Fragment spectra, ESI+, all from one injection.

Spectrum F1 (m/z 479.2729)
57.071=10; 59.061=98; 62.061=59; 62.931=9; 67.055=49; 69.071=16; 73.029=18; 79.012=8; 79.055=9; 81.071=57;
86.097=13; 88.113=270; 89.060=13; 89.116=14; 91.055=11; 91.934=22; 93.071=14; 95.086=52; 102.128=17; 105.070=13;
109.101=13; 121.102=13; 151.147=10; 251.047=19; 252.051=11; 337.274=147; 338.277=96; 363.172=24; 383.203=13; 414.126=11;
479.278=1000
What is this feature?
Fragments with one fitting formula: 102.128 C6H16N+, 95.086 C7H11+, 93.071 C7H9+, 88.113 C5H14N+, 81.071 C6H9+, 73.029 C3H5O2+, 69.071 C5H9+, 67.055 C5H7+, 62.061 C2H8NO+, 59.061 C2H7N2+. Retention time: 3.5 min.

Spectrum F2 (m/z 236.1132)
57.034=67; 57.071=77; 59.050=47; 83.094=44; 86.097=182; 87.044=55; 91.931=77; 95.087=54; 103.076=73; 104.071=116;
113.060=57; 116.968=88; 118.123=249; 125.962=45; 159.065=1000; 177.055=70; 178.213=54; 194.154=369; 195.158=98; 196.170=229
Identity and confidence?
Ion formula probably C9H18NO6+. Confidence 0.72. Retention time: 4.0 min.
Peak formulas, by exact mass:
m/z 159.065 C7H11O4+ (C2H7NO2 lost)
m/z 113.060 C6H9O2+
m/z 103.076 C5H11O2+
m/z 95.087 C7H11+
m/z 87.044 C4H7O2+
m/z 59.050 C3H7O+
m/z 57.071 C4H9+
m/z 57.034 C3H5O+

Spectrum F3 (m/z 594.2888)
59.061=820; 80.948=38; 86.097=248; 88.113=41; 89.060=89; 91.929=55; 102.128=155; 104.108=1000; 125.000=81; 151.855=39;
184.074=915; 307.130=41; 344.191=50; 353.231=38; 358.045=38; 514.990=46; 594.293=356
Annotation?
Fragments with one fitting formula: 104.108 C5H14NO+, 102.128 C6H16N+, 89.060 C4H9O2+, 86.097 C5H12N+, 59.061 C2H7N2+. Retention time: 4.0 min.

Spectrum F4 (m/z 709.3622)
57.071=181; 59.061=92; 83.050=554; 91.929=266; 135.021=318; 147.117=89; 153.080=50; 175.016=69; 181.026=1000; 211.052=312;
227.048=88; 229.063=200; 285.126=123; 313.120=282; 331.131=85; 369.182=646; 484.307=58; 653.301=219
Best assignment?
Precursor loses C4H8 to 653.301. Fragments with one fitting formula: 59.061 C2H7N2+, 57.071 C4H9+. Retention time: 4.4 min.

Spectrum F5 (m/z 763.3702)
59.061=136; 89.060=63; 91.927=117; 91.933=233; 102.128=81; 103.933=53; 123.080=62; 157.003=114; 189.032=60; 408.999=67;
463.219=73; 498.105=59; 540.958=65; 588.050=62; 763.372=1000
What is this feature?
Fragments with one fitting formula: 102.128 C6H16N+, 89.060 C4H9O2+, 59.061 C2H7N2+. Retention time: 4.5 min.

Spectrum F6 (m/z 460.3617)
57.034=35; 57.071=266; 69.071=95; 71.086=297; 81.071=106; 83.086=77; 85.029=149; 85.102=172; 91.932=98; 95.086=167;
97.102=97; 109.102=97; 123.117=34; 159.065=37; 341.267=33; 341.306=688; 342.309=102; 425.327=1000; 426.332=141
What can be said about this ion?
Ion formula probably C25H50NO6+. Retention time: 6.7 min.
Peak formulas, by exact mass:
m/z 425.327 C25H45O5+ (H2O + NH3 lost)
m/z 341.306 C21H41O3+
m/z 109.102 C8H13+
m/z 97.102 C7H13+
m/z 95.086 C7H11+
m/z 85.102 C6H13+
m/z 85.029 C4H5O2+
m/z 83.086 C6H11+
m/z 81.071 C6H9+
m/z 71.086 C5H11+
m/z 69.071 C5H9+
m/z 57.071 C4H9+

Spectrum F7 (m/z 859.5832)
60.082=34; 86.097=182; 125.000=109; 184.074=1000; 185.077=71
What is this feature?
Ion formula probably C46H85NO11P+. The selected precursor is its M+1 isotope peak. Confidence 0.67. Retention time: 12.6 min.

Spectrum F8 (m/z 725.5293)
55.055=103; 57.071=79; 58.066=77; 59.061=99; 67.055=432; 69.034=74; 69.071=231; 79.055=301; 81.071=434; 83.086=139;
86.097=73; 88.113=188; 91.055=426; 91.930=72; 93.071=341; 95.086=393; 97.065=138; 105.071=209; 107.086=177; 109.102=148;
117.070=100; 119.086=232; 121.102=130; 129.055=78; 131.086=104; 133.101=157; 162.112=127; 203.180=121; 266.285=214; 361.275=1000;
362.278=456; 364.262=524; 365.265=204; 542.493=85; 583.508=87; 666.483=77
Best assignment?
Probably PE O-36:5, C41H74NO7P, as [M+H]+. The selected precursor is its M+1 isotope peak. Confidence 0.72. Retention time: 12.7 min.

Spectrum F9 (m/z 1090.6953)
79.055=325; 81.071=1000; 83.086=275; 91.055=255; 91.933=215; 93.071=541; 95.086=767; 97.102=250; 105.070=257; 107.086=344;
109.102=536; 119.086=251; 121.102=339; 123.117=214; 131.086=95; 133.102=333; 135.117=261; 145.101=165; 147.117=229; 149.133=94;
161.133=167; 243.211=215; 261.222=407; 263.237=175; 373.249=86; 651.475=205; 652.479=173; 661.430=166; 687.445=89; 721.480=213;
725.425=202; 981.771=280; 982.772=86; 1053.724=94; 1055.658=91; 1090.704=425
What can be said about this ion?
Fragments with one fitting formula: 135.117 C10H15+, 133.102 C10H13+, 123.117 C9H15+, 121.102 C9H13+, 119.086 C9H11+, 109.102 C8H13+, 107.086 C8H11+, 105.070 C8H9+, 97.102 C7H13+, 95.086 C7H11+, 93.071 C7H9+, 91.055 C7H7+, 83.086 C6H11+, 81.071 C6H9+, 79.055 C6H7+. Retention time: 14.0 min.

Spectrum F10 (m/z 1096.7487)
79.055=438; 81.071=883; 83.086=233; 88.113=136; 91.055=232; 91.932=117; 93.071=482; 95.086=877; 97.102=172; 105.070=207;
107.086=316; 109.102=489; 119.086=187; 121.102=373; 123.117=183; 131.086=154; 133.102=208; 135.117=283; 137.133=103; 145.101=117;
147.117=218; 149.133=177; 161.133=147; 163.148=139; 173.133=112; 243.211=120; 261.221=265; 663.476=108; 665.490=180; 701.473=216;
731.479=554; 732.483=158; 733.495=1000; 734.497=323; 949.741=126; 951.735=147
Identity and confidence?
Fragments with one fitting formula: 173.133 C13H17+, 149.133 C11H17+, 147.117 C11H15+, 137.133 C10H17+, 135.117 C10H15+, 133.102 C10H13+, 131.086 C10H11+, 123.117 C9H15+, 121.102 C9H13+, 119.086 C9H11+, 109.102 C8H13+, 107.086 C8H11+, 105.070 C8H9+, 97.102 C7H13+, 95.086 C7H11+, 93.071 C7H9+, 91.055 C7H7+, 88.113 C5H14N+, 83.086 C6H11+, 81.071 C6H9+, 79.055 C6H7+. Retention time: 14.3 min.

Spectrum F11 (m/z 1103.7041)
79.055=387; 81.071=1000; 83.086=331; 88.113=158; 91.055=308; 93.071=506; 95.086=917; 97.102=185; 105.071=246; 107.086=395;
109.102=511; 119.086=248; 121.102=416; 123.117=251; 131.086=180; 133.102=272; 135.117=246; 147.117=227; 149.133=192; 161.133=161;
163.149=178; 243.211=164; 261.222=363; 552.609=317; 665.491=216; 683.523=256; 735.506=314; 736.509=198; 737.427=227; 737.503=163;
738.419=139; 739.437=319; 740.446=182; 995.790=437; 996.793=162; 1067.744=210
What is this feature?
Fragments with one fitting formula: 163.149 C12H19+, 135.117 C10H15+, 133.102 C10H13+, 131.086 C10H11+, 123.117 C9H15+, 121.102 C9H13+, 119.086 C9H11+, 109.102 C8H13+, 107.086 C8H11+, 105.071 C8H9+, 97.102 C7H13+, 95.086 C7H11+, 93.071 C7H9+, 91.055 C7H7+, 88.113 C5H14N+, 83.086 C6H11+, 81.071 C6H9+, 79.055 C6H7+. Retention time: 14.6 min.

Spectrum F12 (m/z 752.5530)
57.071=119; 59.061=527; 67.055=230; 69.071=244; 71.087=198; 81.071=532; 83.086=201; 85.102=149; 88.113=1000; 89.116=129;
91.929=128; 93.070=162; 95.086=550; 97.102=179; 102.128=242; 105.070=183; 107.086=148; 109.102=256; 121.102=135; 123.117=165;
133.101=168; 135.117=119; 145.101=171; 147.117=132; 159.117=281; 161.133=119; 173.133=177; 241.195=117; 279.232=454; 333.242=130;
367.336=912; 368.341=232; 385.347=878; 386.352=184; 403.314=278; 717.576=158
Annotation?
Fragments with one fitting formula: 147.117 C11H15+, 135.117 C10H15+, 123.117 C9H15+, 121.102 C9H13+, 109.102 C8H13+, 107.086 C8H11+, 105.070 C8H9+, 102.128 C6H16N+, 97.102 C7H13+, 95.086 C7H11+, 93.070 C7H9+, 88.113 C5H14N+, 85.102 C6H13+, 83.086 C6H11+, 81.071 C6H9+, 71.087 C5H11+, 69.071 C5H9+, 67.055 C5H7+, 59.061 C2H7N2+, 57.071 C4H9+. Retention time: 14.7 min.

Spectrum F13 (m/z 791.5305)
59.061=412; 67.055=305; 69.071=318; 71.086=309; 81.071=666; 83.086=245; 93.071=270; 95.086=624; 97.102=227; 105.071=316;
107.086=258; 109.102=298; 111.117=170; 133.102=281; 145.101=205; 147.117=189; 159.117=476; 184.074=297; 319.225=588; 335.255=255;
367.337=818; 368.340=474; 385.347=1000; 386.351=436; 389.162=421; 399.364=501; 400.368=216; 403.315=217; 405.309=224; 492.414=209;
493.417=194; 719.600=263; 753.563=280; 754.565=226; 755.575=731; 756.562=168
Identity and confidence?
Fragments with one fitting formula: 159.117 C12H15+, 147.117 C11H15+, 133.102 C10H13+, 111.117 C8H15+, 109.102 C8H13+, 107.086 C8H11+, 105.071 C8H9+, 97.102 C7H13+, 95.086 C7H11+, 93.071 C7H9+, 83.086 C6H11+, 81.071 C6H9+, 71.086 C5H11+, 69.071 C5H9+, 67.055 C5H7+, 59.061 C2H7N2+. Retention time: 15.1 min.

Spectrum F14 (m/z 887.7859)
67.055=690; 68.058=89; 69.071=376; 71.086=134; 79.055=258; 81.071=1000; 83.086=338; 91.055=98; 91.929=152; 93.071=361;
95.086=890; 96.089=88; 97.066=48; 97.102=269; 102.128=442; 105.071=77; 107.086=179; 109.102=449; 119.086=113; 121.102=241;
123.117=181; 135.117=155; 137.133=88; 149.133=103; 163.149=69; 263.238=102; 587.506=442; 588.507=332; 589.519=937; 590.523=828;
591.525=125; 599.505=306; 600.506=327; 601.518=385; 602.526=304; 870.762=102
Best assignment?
Precursor loses NH3 to 870.762. Fragments with one fitting formula: 163.149 C12H19+, 137.133 C10H17+, 135.117 C10H15+, 123.117 C9H15+, 121.102 C9H13+, 119.086 C9H11+, 109.102 C8H13+, 107.086 C8H11+, 105.071 C8H9+, 102.128 C6H16N+, 97.102 C7H13+, 95.086 C7H11+, 93.071 C7H9+, 91.055 C7H7+, 83.086 C6H11+, 81.071 C6H9+, 79.055 C6H7+, 71.086 C5H11+, 69.071 C5H9+, 67.055 C5H7+. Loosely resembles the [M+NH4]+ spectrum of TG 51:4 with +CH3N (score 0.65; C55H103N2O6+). Retention time: 16.3 min.

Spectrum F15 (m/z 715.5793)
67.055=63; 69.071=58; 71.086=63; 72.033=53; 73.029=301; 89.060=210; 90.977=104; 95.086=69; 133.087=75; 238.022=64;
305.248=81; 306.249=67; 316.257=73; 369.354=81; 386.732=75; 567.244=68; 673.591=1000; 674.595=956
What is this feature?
Composition C47H80KO2+; not identified further. This ion alone may not settle the call. Retention time: 17.2 min.

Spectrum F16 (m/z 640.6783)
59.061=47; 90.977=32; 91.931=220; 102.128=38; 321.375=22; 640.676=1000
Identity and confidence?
Fragments with one fitting formula: 102.128 C6H16N+, 59.061 C2H7N2+. Retention time: 17.8 min.

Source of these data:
Sample origin: Homo sapiens
Instrument: Q-Exactive
Preparation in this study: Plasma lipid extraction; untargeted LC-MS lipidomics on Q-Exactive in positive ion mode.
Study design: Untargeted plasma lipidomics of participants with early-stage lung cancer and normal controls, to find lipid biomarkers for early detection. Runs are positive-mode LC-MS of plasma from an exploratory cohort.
Run details: material: plasma; method: positive mode LC-MS, Q-Exactive; clinical group: early-stage lung cancer
Project: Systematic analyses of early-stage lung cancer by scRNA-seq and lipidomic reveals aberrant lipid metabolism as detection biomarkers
